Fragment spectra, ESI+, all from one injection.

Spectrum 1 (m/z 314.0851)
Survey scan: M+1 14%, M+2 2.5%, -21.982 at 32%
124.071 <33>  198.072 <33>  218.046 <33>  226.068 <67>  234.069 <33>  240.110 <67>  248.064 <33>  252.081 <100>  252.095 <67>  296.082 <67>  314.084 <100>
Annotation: Ion formula probably C11H17NNaO8+. Another ion of the same compound would help confirm this. Observed at 7.5 min.
Peak formulas, by exact mass: 198.072 = C7H13NNaO4+; 218.046 = C11H8NO4+; 226.068 = C8H13NNaO5+; 252.081 = C10H15NNaO5+; 314.084 = C11H17NNaO8+ precursor

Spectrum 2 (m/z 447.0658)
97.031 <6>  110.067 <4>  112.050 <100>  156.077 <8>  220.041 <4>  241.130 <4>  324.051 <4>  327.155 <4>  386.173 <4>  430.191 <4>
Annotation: Likely Cdp-ethanolamine, NCCOP(=O)(O)OP(=O)(O)OCC1OC(n2ccc(N)nc2=O)C(O)C1O or a close isomer (C11H20N4O11P2, [M+H]+). This scan alone may not settle the call. Observed at 7.5 min.
Candidates for C11H20N4O11P2 [M+H]+, with the chance of each: Cdp-ethanolamine, NCCOP(=O)(O)OP(=O)(O)OCC1OC(n2ccc(N)nc2=O)C(O)C1O, p=20%; something else, p=80%
Peak formulas, by exact mass: 112.050 = C4H6N3O+; 241.130 = C10H17N4O3+; 324.051 = C9H16N3O6P2+

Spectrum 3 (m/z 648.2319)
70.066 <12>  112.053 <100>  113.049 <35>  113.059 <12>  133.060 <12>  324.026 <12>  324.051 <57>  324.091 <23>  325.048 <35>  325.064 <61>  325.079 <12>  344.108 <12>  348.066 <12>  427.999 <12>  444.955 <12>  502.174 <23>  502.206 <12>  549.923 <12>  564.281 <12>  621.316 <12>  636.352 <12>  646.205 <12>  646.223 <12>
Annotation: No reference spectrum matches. No formula scored well. Small ions: 70.066 C4H8N+. The spectrum may be mixed. Observed at 7.5 min.

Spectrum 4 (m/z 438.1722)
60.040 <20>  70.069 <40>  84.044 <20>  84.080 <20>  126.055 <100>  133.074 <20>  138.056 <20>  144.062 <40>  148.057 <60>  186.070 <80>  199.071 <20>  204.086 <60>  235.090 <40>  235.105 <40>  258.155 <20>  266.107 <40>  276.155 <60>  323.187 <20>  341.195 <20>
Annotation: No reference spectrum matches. No formula scored well. Small ions: 84.080 C5H10N+, 84.044 C4H6NO+. Often a marker: 84.080 (lysine or pipecolate immonium), 84.044 (glutamate or glutamine fragment); isomers are possible. The spectrum may be mixed. Observed at 7.4 min.

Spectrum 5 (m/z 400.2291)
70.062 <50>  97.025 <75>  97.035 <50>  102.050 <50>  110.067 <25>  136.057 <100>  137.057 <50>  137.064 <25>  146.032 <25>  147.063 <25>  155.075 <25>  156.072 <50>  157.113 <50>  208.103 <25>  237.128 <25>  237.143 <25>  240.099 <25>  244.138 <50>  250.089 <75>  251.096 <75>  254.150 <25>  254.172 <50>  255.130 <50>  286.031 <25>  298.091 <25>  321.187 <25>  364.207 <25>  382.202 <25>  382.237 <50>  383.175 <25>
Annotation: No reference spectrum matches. No formula scored well. Losses from the precursor: C6H10O4 to 254.172. The spectrum may be mixed. Observed at 7.5 min.

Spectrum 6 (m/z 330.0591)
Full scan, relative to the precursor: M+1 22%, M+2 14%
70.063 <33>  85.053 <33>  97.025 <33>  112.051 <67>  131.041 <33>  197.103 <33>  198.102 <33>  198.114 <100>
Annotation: Ion formula probably C10H13N5O6P+. Another ion of the same compound would help confirm this. Observed at 7.5 min.

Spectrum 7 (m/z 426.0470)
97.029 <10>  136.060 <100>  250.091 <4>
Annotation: Likely formula C11H16N5O9PS ([M+H]+, ion C11H17N5O9PS+). Observed at 7.5 min.
Candidates for C11H16N5O9PS [M+H]+, with the chance of each: CS(=O)(=O)OP(=O)(O)OCC1OC(n2cnc3c(N)ncnc32)C(O)C1O (in silico), p=19%; Nc1ncnc2c1ncn2C1OC(COP(=O)(O)CS(=O)(=O)O)C(O)C1O, p=4%; something else, p=77%
Peak formulas, by exact mass: 97.029 = C5H5O2+

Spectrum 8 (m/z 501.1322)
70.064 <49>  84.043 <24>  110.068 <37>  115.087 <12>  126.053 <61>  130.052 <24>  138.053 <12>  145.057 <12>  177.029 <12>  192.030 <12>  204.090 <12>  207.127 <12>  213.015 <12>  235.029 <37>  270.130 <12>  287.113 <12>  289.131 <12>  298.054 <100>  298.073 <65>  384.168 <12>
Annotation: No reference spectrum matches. No formula scored well. Losses from the precursor: C8H13NO5 to 298.054. Small ions: 115.087 C5H11N2O+, 70.064 C4H8N+. Often a marker: 70.064 (proline immonium); isomers are possible. The spectrum may be mixed. Observed at 7.5 min.

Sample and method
Organism: Homo sapiens
Acquired on: ABI Sciex 6600 TripleTOF
Study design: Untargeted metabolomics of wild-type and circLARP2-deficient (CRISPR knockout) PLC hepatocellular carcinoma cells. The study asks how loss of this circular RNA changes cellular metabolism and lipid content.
Genotype: wild type
Material: Cultured cells
Strain: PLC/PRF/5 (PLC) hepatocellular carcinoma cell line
This injection: chromatography: HILIC; ACQUITY UPLC BEH Amide (100 x 2.1mm,1.7um)
Study: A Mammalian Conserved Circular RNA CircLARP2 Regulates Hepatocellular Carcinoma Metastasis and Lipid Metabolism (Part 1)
